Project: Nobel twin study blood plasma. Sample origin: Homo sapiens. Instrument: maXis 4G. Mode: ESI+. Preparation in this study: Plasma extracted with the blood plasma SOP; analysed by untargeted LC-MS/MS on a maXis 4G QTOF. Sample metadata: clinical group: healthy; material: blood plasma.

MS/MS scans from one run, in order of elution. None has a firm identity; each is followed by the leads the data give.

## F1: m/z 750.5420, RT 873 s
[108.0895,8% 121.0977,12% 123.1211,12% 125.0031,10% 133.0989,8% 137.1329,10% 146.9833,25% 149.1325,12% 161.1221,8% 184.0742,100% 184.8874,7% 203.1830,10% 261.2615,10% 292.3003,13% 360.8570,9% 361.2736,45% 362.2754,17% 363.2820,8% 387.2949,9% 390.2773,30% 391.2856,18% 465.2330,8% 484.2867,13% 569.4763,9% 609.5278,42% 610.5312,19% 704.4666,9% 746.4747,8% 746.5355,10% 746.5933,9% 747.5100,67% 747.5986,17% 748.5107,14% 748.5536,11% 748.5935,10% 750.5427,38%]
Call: Tentative composition C43H77NO7P+. Estimated probability 0.82.

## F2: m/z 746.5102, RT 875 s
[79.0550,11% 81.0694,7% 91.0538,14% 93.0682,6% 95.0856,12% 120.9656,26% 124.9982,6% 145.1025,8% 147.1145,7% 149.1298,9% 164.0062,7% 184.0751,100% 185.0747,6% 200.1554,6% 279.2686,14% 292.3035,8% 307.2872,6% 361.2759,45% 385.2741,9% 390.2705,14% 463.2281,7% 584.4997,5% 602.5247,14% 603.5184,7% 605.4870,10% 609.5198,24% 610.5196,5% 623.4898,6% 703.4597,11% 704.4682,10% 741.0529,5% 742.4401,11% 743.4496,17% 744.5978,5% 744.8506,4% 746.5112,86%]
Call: Tentative composition C43H73NO7P+. A better scan would help confirm this. Estimated probability 0.78.

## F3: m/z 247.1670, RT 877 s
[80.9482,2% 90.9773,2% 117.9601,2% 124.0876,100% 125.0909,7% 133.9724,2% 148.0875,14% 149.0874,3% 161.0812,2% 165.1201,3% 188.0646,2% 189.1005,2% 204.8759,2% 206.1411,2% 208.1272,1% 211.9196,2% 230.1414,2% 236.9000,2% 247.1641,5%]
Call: Tentative composition C12H19N6+. A better scan would help confirm this. Estimated probability 0.90.

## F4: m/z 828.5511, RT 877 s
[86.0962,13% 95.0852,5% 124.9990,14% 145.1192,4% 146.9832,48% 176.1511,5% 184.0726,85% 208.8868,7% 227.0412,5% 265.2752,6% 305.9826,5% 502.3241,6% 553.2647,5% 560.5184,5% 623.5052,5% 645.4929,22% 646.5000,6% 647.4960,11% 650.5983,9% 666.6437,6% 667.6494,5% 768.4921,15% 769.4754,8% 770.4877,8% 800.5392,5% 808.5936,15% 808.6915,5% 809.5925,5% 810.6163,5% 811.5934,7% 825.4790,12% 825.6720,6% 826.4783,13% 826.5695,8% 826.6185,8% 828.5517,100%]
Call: Likely formula C48H78NO8P ([M+H]+, ion C48H79NO8P+). Class: Glycerophospholipids. A better scan would help confirm this. Estimated probability 0.84.

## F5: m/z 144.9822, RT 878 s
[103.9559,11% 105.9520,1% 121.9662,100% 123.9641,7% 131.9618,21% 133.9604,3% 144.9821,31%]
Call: Reads as inorganic or metal-containing ion. Estimated probability 0.80.

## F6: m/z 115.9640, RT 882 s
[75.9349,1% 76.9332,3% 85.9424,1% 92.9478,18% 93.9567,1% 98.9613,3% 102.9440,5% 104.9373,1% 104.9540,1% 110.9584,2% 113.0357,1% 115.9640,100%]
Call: Reads as inorganic or metal-containing ion. Estimated probability 0.80.

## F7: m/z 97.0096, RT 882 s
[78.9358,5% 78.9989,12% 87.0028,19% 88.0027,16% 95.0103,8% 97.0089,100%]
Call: Tentative composition C2H3F2O2+.

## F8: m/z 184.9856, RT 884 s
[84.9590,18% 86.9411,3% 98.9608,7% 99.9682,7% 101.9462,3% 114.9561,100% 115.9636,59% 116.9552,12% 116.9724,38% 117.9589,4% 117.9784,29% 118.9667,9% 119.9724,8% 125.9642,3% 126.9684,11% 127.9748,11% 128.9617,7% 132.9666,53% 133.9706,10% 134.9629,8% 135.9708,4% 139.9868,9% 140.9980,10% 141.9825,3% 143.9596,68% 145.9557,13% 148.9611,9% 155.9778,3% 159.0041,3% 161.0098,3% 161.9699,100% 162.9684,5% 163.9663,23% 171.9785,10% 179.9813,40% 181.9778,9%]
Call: Reads as inorganic or metal-containing ion. Estimated probability 0.80.

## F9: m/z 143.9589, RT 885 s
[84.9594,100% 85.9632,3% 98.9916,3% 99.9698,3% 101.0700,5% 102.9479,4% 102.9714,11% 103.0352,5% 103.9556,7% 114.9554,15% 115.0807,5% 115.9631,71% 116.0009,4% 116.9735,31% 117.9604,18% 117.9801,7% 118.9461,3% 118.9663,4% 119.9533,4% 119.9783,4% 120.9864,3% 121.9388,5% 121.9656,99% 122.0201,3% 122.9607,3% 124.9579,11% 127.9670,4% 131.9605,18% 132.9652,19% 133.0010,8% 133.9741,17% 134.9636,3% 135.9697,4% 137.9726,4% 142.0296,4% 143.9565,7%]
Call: Reads as inorganic or metal-containing ion. Estimated probability 0.80.

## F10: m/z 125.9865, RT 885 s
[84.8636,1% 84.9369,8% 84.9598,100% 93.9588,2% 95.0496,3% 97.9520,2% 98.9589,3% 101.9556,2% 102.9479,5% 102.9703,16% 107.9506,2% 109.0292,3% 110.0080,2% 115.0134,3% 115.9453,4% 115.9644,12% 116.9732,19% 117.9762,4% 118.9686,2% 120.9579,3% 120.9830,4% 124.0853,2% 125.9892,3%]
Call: Reads as inorganic or metal-containing ion. Estimated probability 0.80.

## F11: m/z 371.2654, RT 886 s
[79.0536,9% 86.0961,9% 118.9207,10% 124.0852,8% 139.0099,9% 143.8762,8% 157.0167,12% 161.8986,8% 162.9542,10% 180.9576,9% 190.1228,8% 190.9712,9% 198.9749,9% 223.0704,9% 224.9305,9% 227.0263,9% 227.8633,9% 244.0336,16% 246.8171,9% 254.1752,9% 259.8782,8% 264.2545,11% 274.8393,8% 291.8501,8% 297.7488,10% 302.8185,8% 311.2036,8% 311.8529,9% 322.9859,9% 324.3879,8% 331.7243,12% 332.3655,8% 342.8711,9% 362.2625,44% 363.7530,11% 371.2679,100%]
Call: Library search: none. No formula scored well. Small ions: 86.0961 C5H12N+, 79.0536 C6H7+.

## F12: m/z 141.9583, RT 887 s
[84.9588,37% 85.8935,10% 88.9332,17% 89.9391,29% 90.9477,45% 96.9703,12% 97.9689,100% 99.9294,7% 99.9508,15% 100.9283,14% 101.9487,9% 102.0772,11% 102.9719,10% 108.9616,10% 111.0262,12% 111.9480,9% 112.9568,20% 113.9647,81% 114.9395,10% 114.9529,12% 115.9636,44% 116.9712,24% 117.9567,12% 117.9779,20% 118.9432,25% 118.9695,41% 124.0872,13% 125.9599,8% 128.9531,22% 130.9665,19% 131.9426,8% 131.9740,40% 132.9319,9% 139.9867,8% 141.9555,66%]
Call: Reads as inorganic or metal-containing ion. Estimated probability 0.65.

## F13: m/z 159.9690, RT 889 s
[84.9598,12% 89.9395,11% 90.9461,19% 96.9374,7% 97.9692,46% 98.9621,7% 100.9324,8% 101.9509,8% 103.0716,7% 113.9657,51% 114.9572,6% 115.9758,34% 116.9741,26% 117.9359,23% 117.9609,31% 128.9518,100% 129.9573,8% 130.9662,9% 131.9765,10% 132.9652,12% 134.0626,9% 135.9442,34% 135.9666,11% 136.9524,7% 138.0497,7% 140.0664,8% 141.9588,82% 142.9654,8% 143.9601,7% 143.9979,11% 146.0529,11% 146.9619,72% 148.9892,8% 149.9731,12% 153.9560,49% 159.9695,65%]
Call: Reads as inorganic or metal-containing ion. Estimated probability 0.80.

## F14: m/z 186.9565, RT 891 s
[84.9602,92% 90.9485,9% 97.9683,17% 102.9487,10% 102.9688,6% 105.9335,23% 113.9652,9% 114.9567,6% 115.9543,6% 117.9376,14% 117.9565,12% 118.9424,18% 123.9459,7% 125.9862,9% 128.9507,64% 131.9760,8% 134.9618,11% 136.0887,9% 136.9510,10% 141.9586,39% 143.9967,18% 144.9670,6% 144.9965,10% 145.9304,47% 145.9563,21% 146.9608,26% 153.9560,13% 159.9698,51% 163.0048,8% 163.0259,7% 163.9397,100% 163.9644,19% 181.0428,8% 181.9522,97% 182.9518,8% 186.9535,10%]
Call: Reads as inorganic or metal-containing ion. Estimated probability 0.80.

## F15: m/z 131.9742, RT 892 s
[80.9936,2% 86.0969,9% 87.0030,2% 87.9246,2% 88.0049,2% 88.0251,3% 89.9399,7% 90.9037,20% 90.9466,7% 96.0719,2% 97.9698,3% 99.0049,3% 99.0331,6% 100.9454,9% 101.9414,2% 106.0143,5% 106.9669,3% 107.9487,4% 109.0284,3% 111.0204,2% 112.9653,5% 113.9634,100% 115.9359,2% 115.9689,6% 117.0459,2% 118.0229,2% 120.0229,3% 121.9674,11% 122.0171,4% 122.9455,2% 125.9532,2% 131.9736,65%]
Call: Reads as inorganic or metal-containing ion. Estimated probability 0.80.
